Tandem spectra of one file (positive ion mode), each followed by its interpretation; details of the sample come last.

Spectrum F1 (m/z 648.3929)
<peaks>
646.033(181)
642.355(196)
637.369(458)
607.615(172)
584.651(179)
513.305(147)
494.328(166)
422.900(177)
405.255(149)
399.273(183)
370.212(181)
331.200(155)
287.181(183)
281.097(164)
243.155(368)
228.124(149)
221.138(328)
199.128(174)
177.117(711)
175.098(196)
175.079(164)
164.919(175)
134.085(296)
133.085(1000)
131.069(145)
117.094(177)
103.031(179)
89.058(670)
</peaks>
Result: Best ion formula, uncertain: C32H58NO12+. A better scan would help confirm this. Much of the strong signal is not assigned to this ion. Retention time: 220 s.

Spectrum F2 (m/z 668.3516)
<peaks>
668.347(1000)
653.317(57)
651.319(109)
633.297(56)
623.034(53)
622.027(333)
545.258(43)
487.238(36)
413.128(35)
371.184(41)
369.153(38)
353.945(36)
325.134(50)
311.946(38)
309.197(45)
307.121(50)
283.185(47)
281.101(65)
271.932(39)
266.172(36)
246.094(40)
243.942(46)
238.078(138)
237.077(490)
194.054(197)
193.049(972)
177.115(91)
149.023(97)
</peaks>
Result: Likely formula C30H50O15 ([M+NH4]+, ion C30H54NO15+). A better scan would help confirm this. Retention time: 219 s.
Annotated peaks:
668.347 = C30H54NO15+ precursor
651.319 = C30H51O15+ loss of NH3
281.101 = C14H17O6+
246.094 = C10H16NO6+
237.077 = C12H13O5+
193.049 = C10H9O4+
149.023 = C8H5O3+

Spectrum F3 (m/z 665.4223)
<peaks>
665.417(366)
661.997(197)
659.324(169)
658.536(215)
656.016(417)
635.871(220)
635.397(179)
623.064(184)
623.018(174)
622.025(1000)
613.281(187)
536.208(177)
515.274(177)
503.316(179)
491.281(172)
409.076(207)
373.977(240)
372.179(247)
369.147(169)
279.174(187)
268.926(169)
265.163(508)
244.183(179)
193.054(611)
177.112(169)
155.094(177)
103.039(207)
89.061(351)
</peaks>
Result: Best ion formula, uncertain: C32H61N2O12+. Another ion of the same compound would help confirm this. Much of the strong signal is not assigned to this ion. Retention time: 222 s.

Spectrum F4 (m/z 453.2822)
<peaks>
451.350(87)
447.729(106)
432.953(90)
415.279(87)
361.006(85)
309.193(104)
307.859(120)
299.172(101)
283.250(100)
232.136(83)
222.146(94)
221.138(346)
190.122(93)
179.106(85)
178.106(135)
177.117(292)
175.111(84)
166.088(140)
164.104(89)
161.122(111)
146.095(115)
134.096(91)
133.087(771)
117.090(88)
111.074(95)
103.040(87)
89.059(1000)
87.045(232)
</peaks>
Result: Low-mass fragments fit 89.059 C4H9O2+, 87.045 C4H7O2+. No confident formula. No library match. Retention time: 222 s.

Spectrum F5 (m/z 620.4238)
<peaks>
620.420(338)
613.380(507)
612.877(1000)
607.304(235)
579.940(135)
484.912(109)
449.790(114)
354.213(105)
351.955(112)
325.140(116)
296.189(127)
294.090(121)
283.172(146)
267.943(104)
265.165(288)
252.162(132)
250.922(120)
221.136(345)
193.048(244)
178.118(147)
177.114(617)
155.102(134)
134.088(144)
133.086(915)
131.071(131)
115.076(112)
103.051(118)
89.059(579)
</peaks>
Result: Low-mass fragments fit 89.059 C4H9O2+. No confident formula. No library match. Retention time: 216 s.

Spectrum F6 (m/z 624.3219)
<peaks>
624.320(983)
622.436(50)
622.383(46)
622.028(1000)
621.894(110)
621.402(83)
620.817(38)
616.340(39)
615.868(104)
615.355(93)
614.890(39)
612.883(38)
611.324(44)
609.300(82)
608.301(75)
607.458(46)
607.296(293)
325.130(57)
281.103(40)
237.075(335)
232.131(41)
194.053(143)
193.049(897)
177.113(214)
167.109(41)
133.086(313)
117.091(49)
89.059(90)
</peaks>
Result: Best ion formula, uncertain: C28H50NO14+. Another ion of the same compound would help confirm this. Retention time: 216 s.
Annotated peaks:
624.320 = C28H50NO14+ precursor
607.296 = C28H47O14+ loss of NH3
281.103 = C14H17O6+
237.075 = C12H13O5+
232.131 = C14H18NO2+
193.049 = C10H9O4+
177.113 = C8H17O4+
133.086 = C6H13O3+
117.091 = C6H13O2+
89.059 = C4H9O2+

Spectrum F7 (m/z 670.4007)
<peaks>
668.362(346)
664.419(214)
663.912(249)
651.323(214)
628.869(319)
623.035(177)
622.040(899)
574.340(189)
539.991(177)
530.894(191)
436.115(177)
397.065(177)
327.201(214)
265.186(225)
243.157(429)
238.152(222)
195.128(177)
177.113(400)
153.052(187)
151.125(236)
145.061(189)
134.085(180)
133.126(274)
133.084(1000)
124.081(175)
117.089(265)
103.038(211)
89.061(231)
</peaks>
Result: Low-mass fragments fit 103.038 C4H7O3+, 89.061 C4H9O2+. No confident formula. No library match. Retention time: 222 s.

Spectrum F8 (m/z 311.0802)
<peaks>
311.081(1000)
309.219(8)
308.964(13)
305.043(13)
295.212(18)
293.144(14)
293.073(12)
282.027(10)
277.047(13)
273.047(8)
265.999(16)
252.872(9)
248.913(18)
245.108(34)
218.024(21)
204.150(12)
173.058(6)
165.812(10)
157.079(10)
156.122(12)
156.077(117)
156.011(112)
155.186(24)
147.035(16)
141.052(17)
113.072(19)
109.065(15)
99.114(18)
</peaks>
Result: [M+H]+ of C12H14N4O4S; best candidate, uncertain: Sulfadimethoxine, COc1cc(NS(=O)(=O)c2ccc(N)cc2)nc(OC)n1. Class: Benzene and substituted derivatives. Retention time: 210 s.
Annotated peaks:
311.081 = C12H15N4O4S+ precursor
293.073 = C12H13N4O3S+ loss of H2O
218.024 = C6H8N3O4S+ loss of C6H7N
156.077 = C6H10N3O2+
156.011 = C6H6NO2S+
113.072 = C5H9N2O+
109.065 = C7H9O+
Possible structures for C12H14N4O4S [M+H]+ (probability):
Sulfadimethoxine, COc1cc(NS(=O)(=O)c2ccc(N)cc2)nc(OC)n1 57%
Sulfadoxine, COc1ncnc(NS(=O)(=O)c2ccc(N)cc2)c1OC 12%
sulphamoprine, COc1cc(OC)nc(NS(=O)(=O)c2ccc(N)cc2)n1 10%
COc1cc(NS(=O)(=O)c2ccc(N)cc2)nc(CO)n1 (in silico) 4%
other 17%

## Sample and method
Source: Homo sapiens
Mass spectrometer: maXis
Preparation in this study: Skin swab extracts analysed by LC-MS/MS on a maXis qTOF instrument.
Material: skin swab extract
Dataset: skin swabs
